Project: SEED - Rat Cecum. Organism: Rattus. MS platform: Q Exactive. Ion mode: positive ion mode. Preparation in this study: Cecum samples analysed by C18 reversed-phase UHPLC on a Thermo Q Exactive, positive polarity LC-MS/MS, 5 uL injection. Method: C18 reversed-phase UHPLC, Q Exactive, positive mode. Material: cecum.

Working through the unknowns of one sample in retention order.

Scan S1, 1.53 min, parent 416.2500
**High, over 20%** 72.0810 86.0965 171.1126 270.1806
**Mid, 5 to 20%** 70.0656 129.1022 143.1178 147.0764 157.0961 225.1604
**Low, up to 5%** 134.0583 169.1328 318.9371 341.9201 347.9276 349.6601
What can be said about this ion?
Ion C18H34N5O6+, likely [M+H]+ of C18H33N5O6; structure open. (p = 0.90)

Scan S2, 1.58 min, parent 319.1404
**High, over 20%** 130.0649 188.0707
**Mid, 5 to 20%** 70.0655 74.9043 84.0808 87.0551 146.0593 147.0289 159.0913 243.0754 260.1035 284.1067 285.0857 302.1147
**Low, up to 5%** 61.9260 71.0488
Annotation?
Neutral losses: NH3 to 302.1147. Fragments: 302.1147 C15H16N3O4+, 243.0754 C13H11N2O3+, 188.0707 C11H10NO2+, 130.0649 C9H8N+. [M+H]+ of C15H18N4O4; probably Asn-Trp, NC(=O)CC(N)C(=O)NC(Cc1c[nH]c2ccccc12)C(=O)O or a near isomer. (p = 0.71).
Candidates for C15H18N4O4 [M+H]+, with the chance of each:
  Asn-Trp, NC(=O)CC(N)C(=O)NC(Cc1c[nH]c2ccccc12)C(=O)O (71%)
  something else (29%)

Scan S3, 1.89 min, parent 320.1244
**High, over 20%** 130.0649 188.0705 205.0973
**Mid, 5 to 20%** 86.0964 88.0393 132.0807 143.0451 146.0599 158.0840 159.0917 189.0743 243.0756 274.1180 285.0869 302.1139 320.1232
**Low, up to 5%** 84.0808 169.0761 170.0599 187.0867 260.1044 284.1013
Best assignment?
Neutral losses: CH2O2 to 274.1180. Main product ions: 188.0705 C11H10NO2+, 130.0649 C9H8N+. [M+H]+ of C15H17N3O5; probably aspartyltryptophan, NC(CC(=O)O)C(=O)NC(Cc1c[nH]c2ccccc12)C(=O)O or a near isomer. Likely class: Carboxylic acids and derivatives. (p = 0.71).
Candidates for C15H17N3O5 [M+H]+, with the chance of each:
  aspartyltryptophan, NC(CC(=O)O)C(=O)NC(Cc1c[nH]c2ccccc12)C(=O)O (71%)
  NC(CC(=O)NC(Cc1c[nH]c2ccccc12)C(=O)O)C(=O)O (3%)
  something else (26%)

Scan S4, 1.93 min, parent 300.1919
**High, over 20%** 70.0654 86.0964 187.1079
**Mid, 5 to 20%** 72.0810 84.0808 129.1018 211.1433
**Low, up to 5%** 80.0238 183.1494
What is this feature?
Main product ions: 187.1079 C8H15N2O3+, 86.0964 C5H12N+, 70.0654 C4H8N+. Ion C14H26N3O4+, likely [M+H]+ of C14H25N3O4; structure open. (p = 1.00).
Candidates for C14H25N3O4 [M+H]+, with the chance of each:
  Ile-Pro-Ala, CCC(C)C(N)C(=O)N1CCCC1C(=O)NC(C)C(=O)O (16%)
  Leu-Pro-Ala, CC(C)CC(N)C(=O)N1CCCC1C(=O)NC(C)C(=O)O (11%)
  something else (73%)

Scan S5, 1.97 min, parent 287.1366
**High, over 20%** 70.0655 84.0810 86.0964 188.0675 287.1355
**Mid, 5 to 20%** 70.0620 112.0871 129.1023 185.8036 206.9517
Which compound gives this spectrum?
Ion C14H20N2NaO3+, likely [M+Na]+ of C14H20N2O3; structure open. Likely class: Carboxylic acids and derivatives. (p = 0.85).
Candidates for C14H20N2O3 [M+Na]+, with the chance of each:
  Valylphenylalanine, CC(C)C(N)C(=O)NC(Cc1ccccc1)C(=O)O (17%)
  Phenylalanylvaline, CC(C)C(NC(=O)C(N)Cc1ccccc1)C(=O)O (9%)
  something else (74%)

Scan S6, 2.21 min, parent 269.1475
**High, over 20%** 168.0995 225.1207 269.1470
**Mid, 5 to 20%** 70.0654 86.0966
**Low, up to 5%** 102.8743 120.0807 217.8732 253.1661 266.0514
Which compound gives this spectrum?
Peaks explained: 225.1207 C9H18N2NaO3+, 168.0995 C7H15NNaO2+, 86.0966 C5H12N+, 70.0654 C4H8N+. Ion C11H22N2NaO4+, likely [M+Na]+ of C11H22N2O4; structure open. (p = 0.78)

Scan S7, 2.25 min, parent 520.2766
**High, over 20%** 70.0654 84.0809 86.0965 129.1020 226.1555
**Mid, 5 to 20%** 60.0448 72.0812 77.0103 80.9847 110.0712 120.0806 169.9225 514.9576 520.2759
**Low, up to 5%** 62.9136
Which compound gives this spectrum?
Best ion formula, uncertain: C25H38N5O7+. The call may need more than this one scan. (p = 0.74)

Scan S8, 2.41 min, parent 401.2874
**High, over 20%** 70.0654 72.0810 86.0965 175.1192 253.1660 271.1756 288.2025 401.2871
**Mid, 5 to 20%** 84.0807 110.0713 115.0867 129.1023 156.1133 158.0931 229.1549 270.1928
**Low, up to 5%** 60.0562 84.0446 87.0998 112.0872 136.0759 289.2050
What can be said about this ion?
Tentatively Ile-Arg-Leu, CCC(C)C(N)C(=O)NC(CCCN=C(N)N)C(=O)NC(CC(C)C)C(=O)O or a related isomer (C18H36N6O4, [M+H]+). (p = 0.52)

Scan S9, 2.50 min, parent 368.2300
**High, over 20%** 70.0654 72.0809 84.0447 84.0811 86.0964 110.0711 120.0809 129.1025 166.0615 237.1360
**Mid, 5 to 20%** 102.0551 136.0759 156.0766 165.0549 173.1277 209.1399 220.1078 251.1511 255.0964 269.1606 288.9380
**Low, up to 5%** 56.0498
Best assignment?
Tentatively CC(C)CC(N)C(=O)NC(Cc1cnc[nH]1)C(=O)NC(C(=O)O)C(C)C or a related isomer (C17H29N5O4, [M+H]+). (p = 0.51)

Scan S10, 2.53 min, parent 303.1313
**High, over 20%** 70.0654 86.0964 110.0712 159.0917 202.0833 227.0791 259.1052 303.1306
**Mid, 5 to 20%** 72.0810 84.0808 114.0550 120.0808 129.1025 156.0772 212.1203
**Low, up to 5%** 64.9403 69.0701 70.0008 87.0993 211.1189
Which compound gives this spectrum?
Ion C14H20N2NaO4+, likely [M+Na]+ of C14H20N2O4; structure open. (p = 0.78).
Candidates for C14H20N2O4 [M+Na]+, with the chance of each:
  COC(=O)C(Cc1ccccc1)NC(=O)C(N)C(C)O (in silico) (17%)
  something else (83%)

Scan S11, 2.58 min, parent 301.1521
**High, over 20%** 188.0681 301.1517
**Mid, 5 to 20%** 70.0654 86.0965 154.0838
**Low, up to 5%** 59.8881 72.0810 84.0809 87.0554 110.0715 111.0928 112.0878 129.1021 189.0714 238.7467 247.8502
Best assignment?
Assigned ions: 188.0681 C9H11NNaO2+, 154.0838 C6H13NNaO2+, 86.0965 C5H12N+, 70.0654 C4H8N+. Ion C15H22N2NaO3+, likely [M+Na]+ of C15H22N2O3; structure open. (p = 0.79).
Candidates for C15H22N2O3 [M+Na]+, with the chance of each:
  H-Leu-Phe-OH, CC(C)CC(N)C(=O)NC(Cc1ccccc1)C(=O)O (6%)
  H-Ile-Phe, CCC(C)C(N)C(=O)NC(Cc1ccccc1)C(=O)O (5%)
  Phenylalanylisoleucine, CCC(C)C(NC(=O)C(N)Cc1ccccc1)C(=O)O (5%)
  H-Phe-Leu-OH, CC(C)CC(NC(=O)C(N)Cc1ccccc1)C(=O)O (3%)
  something else (81%)

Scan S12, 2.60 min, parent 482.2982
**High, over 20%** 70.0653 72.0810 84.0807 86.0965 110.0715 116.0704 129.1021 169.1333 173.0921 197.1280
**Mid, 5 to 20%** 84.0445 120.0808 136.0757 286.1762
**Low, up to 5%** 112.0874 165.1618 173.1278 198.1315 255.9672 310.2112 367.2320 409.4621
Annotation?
Assigned ions: 197.1280 C10H17N2O2+, 70.0653 C4H8N+. Ion C23H40N5O6+, likely [M+H]+ of C23H39N5O6; structure open. (p = 0.88).
Candidates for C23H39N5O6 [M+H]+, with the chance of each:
  CC(NC(=O)C(NC(=O)C1CCCN1C(=O)C1CCCN1C(=O)C(N)C(C)C)C(C)C)C(=O)O (in silico) (17%)
  something else (83%)

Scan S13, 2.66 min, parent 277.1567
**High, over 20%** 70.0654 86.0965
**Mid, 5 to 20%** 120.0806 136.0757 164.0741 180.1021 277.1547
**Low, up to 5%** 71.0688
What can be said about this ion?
By mass alone: 86.0965 C5H12N+, 70.0654 C4H8N+. Commonly read as 86.0965 (leucine or isoleucine immonium), 70.0654 (proline immonium), though other structures fit. Ranked ion formulas (unconfirmed): C12H25N2O3S+, score 0.25. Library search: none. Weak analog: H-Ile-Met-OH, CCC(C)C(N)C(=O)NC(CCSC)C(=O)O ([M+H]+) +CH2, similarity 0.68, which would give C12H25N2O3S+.

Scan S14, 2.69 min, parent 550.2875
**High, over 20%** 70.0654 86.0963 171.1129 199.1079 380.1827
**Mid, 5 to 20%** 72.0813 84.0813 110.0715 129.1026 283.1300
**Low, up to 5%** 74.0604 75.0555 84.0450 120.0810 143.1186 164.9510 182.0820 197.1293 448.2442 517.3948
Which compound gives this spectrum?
Best ion formula, uncertain: C24H41N5NaO8+. This ion alone may not settle the call. (p = 0.50)

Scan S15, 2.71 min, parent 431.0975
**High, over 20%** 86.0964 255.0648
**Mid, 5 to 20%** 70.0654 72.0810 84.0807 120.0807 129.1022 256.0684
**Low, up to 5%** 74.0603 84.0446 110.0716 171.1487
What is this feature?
Neutral losses: C6H8O6 to 255.0648. By mass alone: 129.1022 C6H13N2O+, 86.0964 C5H12N+, 84.0807 C5H10N+, 72.0810 C4H10N+, 70.0654 C4H8N+. Commonly read as 86.0964 (leucine or isoleucine immonium), 70.0654 (proline immonium), though other structures fit. No formula scored well. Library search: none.

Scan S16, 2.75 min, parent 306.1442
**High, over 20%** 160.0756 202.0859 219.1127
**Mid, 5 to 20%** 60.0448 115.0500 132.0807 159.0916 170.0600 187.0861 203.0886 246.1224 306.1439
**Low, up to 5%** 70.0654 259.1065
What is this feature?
Neutral losses: C2H4O2 to 246.1224. Main product ions: 219.1127 C12H15N2O2+, 202.0859 C12H12NO2+, 160.0756 C10H10NO+. [M+H]+ of C15H19N3O4; probably COC(=O)C(Cc1c[nH]c2ccccc12)NC(=O)C(N)CO or a near isomer. (p = 0.75).
Candidates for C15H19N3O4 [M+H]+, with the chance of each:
  COC(=O)C(Cc1c[nH]c2ccccc12)NC(=O)C(N)CO (75%)
  something else (25%)

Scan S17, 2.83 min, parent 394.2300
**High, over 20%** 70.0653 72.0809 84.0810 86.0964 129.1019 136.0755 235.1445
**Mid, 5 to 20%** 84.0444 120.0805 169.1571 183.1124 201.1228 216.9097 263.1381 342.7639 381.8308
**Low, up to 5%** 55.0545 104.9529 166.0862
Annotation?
By mass alone: 120.0805 C8H10N+, 86.0964 C5H12N+, 84.0810 C5H10N+, 72.0809 C4H10N+, 70.0653 C4H8N+. Commonly read as 86.0964 (leucine or isoleucine immonium), 84.0810 (lysine or pipecolate immonium), 70.0653 (proline immonium), though other structures fit. No formula scored well. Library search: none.

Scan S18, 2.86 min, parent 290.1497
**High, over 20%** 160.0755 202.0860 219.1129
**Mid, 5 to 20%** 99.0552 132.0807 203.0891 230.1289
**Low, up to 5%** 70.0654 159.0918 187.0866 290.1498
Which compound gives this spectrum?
[M+H]+ of C15H19N3O3; probably COC(=O)C(Cc1c[nH]c2ccccc12)NC(=O)C(C)N or a near isomer. (p = 0.77).
Candidates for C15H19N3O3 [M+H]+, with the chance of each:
  COC(=O)C(Cc1c[nH]c2ccccc12)NC(=O)C(C)N (77%)
  something else (23%)

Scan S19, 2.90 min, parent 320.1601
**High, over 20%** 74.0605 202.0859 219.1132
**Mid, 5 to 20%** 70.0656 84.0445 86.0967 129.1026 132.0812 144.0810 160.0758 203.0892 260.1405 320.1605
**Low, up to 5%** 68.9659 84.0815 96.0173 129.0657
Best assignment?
Fragment formulas: 219.1132 C12H15N2O2+, 202.0859 C12H12NO2+. [M+H]+ of C16H21N3O4; probably COC(=O)C(Cc1c[nH]c2ccccc12)NC(=O)C(N)C(C)O or a near isomer. (p = 0.73).
Candidates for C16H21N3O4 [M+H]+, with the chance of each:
  COC(=O)C(Cc1c[nH]c2ccccc12)NC(=O)C(N)C(C)O (73%)
  something else (27%)

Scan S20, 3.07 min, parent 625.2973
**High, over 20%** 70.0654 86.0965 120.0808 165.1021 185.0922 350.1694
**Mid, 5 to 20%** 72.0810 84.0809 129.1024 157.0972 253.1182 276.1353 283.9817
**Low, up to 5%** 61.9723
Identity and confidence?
Tentatively NC(=O)CCC(NC(=O)C(N)Cc1ccccc1)C(=O)N1CCCC1C(=O)NC(CO)C(=O)NC(Cc1ccccc1)C(=O)O or a related isomer (C31H40N6O8, [M+H]+). Likely class: Carboxylic acids and derivatives. (p = 0.60).
Candidates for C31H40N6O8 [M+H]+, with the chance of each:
  NC(=O)CCC(NC(=O)C(N)Cc1ccccc1)C(=O)N1CCCC1C(=O)NC(CO)C(=O)NC(Cc1ccccc1)C(=O)O (60%)
  something else (40%)

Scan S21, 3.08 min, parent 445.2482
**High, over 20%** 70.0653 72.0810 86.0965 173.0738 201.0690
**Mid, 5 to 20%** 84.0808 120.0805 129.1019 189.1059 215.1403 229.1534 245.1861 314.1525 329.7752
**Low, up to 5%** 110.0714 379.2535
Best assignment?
Fragment formulas: 173.0738 C7H13N2OS+, 86.0965 C5H12N+, 70.0653 C4H8N+. Best ion formula, uncertain: C20H37N4O5S+. (p = 0.56)

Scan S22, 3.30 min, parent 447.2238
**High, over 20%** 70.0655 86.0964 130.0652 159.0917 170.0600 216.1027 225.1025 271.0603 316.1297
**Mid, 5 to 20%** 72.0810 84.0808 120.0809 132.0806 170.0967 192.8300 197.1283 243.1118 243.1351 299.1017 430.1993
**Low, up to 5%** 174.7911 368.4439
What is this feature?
Fragments: 271.0603 C15H11O5+, 216.1027 C13H14NO2+, 170.0600 C11H8NO+, 159.0917 C10H11N2+, 130.0652 C9H8N+, 86.0964 C5H12N+. Tentatively CCC(C)C(NC(=O)C(CCC(=O)O)NC(=O)C(N)Cc1c[nH]c2ccccc12)C(=O)O or a related isomer (C22H30N4O6, [M+H]+). (p = 0.52).
Candidates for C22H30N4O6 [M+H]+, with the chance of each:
  CCC(C)C(NC(=O)C(CCC(=O)O)NC(=O)C(N)Cc1c[nH]c2ccccc12)C(=O)O (25%)
  CC(C)CC(NC(=O)C(CCC(=O)O)NC(=O)C(N)Cc1c[nH]c2ccccc12)C(=O)O (6%)
  something else (69%)
